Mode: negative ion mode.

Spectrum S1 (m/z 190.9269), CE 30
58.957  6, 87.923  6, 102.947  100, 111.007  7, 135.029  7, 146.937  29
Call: Likely inorganic or metal-containing ion. Observed at 155 s.

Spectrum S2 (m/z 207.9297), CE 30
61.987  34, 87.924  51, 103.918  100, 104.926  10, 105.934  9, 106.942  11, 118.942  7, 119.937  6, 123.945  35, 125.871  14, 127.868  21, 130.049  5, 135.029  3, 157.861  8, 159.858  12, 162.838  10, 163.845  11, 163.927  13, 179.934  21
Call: Likely inorganic or metal-containing ion. Observed at 156 s.

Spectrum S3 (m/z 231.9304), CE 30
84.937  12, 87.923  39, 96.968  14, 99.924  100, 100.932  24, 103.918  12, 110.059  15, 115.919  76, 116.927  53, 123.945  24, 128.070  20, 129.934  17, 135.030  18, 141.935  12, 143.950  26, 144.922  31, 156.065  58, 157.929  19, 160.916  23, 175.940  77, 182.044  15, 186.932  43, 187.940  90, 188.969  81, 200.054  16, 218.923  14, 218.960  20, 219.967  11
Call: Likely inorganic or metal-containing ion. Observed at 154 s.

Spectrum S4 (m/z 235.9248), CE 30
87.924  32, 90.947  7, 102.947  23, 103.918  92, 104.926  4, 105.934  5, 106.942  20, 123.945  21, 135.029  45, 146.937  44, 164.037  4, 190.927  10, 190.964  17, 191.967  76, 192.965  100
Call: Likely inorganic or metal-containing ion. Observed at 153 s.

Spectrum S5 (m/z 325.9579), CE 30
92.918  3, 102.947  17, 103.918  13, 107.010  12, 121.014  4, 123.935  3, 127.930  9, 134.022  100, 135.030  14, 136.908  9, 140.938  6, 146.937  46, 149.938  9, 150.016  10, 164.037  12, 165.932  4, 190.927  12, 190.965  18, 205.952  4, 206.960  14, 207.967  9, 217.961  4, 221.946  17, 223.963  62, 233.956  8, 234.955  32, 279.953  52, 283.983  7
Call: Likely inorganic or metal-containing ion. Observed at 151 s.

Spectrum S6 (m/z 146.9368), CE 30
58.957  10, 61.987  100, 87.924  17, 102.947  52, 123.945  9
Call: Likely inorganic or metal-containing ion. Observed at 155 s.

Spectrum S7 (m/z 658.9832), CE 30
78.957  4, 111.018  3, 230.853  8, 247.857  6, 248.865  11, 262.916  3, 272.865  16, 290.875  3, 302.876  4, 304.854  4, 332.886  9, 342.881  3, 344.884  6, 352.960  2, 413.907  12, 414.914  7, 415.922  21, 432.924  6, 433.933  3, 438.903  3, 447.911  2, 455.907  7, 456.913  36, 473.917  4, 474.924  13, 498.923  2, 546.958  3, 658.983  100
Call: Likely inorganic or metal-containing ion. Observed at 157 s.

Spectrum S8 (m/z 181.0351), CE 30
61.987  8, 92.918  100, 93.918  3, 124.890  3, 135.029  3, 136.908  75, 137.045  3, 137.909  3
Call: Likely inorganic or metal-containing ion. Observed at 156 s.

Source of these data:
Source: Homo sapiens
Genotype: SIRT3 knockdown (shSIRT3)
Method: negative mode, HSS T3 reversed phase
Time: 72 h pyruvate deprivation
Material: colorectal cancer cells
Strain: RKO
Treatment: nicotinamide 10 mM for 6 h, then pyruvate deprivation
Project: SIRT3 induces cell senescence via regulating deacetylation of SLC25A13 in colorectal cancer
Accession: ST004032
